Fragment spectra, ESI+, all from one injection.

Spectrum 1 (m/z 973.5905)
319.0794 [0.08]
375.1324 [0.47]
431.1821 [0.40] C34H23+
487.2549 [1.00]
Annotation?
Best ion formula, uncertain: C58H87O8P2+. This scan alone may not settle the call. Confidence 0.82. Elutes at 5.9 min.
Chance of each structure for C29H43O4P [2M+H]+: 30% CC(C)(C)c1cc2c(c(C(C)(C)C)c1)OP(=O)(O)Oc1c(cc(C(C)(C)C)cc1C(C)(C)C)C2 | 70% none of these

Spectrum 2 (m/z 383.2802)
93.0701 [0.04] C7H9+
121.0653 [1.00] C8H9O+
133.0866 [0.47]
147.0811 [0.12] C10H11O+
165.0918 [0.89] C10H13O2+
177.1129 [0.09]
183.1024 [0.09] C10H15O3+
209.1182 [0.26] C12H17O3+
227.1289 [0.06] C12H19O4+
233.1910 [0.17] C16H25O+ from *CCOc1ccc(C(C)(C)CC(C)(C)C)cc1
271.1552 [0.87] C14H23O5+ from *c1ccc(OCCOCCOCCOCCO)cc1
277.2176 [0.18] C18H29O2+ from *CCOCCOc1ccc(C(C)(C)CC(C)(C)C)cc1
Best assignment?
Likely Triton X-45(n=4), CC(C)(C)CC(C)(C)c1ccc(OCCOCCOCCOCCO)cc1 (C22H38O5, [M+H]+). Confidence 0.75. Elutes at 6.1 min.
Chance of each structure for C22H38O5 [M+H]+: 75% Triton X-45(n=4), CC(C)(C)CC(C)(C)c1ccc(OCCOCCOCCOCCO)cc1 | 25% none of these

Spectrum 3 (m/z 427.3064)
121.0653 [1.00] C8H9O+
133.0866 [0.81]
147.0811 [0.18] C10H11O+
165.0918 [0.93] C10H13O2+
177.1128 [0.11]
209.1182 [0.30] C12H17O3+
227.1286 [0.07] C12H19O4+
233.1910 [0.44] C16H25O+
271.1553 [0.07] C14H23O5+
277.2175 [0.51] C18H29O2+
315.1816 [0.47] C16H27O6+
What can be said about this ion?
[M+H]+ of C24H42O6; best candidate, uncertain: CC(C)(C)CC(C)(C)c1ccc(OCCOCCOCCOCCOCCO)cc1. Class: Benzene and substituted derivatives. Confidence 0.69. Elutes at 6.1 min.
Chance of each structure for C24H42O6 [M+H]+: 69% CC(C)(C)CC(C)(C)c1ccc(OCCOCCOCCOCCOCCO)cc1 | 4% CCCCCC(C)(C)c1ccc(OCCOCCOCCOCCOCCO)cc1 | 27% none of these

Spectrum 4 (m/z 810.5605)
121.0652 [0.10] C8H9O+
131.0708 [0.13] C6H11O3+
133.0865 [1.00] C6H13O3+
147.0811 [0.12] C10H11O+
149.0968 [0.06] C10H13O+
165.0918 [0.14] C10H13O2+
175.0973 [0.09] C8H15O4+
177.1128 [0.29] C8H17O4+
191.1075 [0.06] C12H15O2+
209.1181 [0.07] C12H17O3+
221.1396 [0.05] C10H21O5+
247.2067 [0.50] C17H27O+
273.2227 [0.11] C19H29O+
289.2539 [0.04] C20H33O+
291.2332 [0.82] C19H31O2+
317.2491 [0.05] C21H33O2+
335.2589 [0.06] C21H35O3+
810.5662 [0.05] C41H80NO14+ (precursor)
What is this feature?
Tentatively CCCCCCCCCc1ccc(OCCOCCOCCOCCOCCOCCOCCOCCOCCOCCOCCOCCOCCO)cc1 or a related isomer (C41H76O14, [M+NH4]+). Class: Phenol ethers. Confidence 0.53. Elutes at 6.2 min.
Chance of each structure for C41H76O14 [M+NH4]+: 38% CCCCCCCCCc1ccc(OCCOCCOCCOCCOCCOCCOCCOCCOCCOCCOCCOCCOCCO)cc1 | 6% CCC(C)CCC(CC)c1ccc(OCCOCCOCCOCCOCCOCCOCCOCCOCCOCCOCCOCCOCCO)cc1 | 5% CCCCCCC(C)(C)c1ccc(OCCOCCOCCOCCOCCOCCOCCOCCOCCOCCOCCOCCOCCO)cc1 | 4% CCCCCC(C)(CC)c1ccc(OCCOCCOCCOCCOCCOCCOCCOCCOCCOCCOCCOCCOCCO)cc1 | 47% none of these

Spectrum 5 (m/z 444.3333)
121.0652 [0.35] C8H9O+
133.0865 [0.51]
147.0811 [0.06] C10H11O+
165.0917 [0.50] C10H13O2+
177.1128 [0.10]
209.1181 [0.23] C12H17O3+
227.1287 [0.07] C12H19O4+
233.1909 [0.18] C16H25O+ from *CCOc1ccc(C(C)(C)CC(C)(C)C)cc1
271.1550 [0.07] C14H23O5+
277.2175 [0.29]
315.1816 [1.00] C16H27O6+ from *c1ccc(OCCOCCOCCOCCOCCO)cc1
427.3069 [0.10] C24H43O6+ (NH3 lost)
Best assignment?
Likely CC(C)(C)CC(C)(C)c1ccc(OCCOCCOCCOCCOCCO)cc1 (C24H42O6, [M+NH4]+). Class: Benzene and substituted derivatives. Confidence 0.71. Elutes at 6.0 min.
Chance of each structure for C24H42O6 [M+NH4]+: 71% CC(C)(C)CC(C)(C)c1ccc(OCCOCCOCCOCCOCCO)cc1 | 4% CCCCCC(C)(C)c1ccc(OCCOCCOCCOCCOCCO)cc1 | 25% none of these

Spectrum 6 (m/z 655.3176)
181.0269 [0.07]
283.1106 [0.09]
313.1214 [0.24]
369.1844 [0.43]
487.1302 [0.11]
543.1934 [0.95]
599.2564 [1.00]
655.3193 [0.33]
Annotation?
Precursor loses C4H8 to 599.2564. Tentative formulas, best first: C40H44N2NaO5+ 0.25. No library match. Elutes at 6.0 min.

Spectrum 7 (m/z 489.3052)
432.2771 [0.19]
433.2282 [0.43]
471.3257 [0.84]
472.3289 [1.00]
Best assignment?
Best ion formula, uncertain: C29H44O4P+. The selected precursor is its M+2 isotope peak. Elutes at 6.0 min.

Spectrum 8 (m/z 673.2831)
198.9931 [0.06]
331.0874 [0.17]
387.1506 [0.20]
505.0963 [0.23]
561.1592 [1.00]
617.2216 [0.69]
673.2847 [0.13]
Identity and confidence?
Precursor loses C4H8 to 617.2216. Tentative formulas, best first: C26H51NaO16P+ 0.26. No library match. Elutes at 6.1 min.

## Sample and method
Organism: Homo sapiens
Mass spectrometer: LTQ Velos ETD
Method: lipidomics LC-MS/MS positive mode
Clinical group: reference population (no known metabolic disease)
Material: cerebrospinal fluid
Project: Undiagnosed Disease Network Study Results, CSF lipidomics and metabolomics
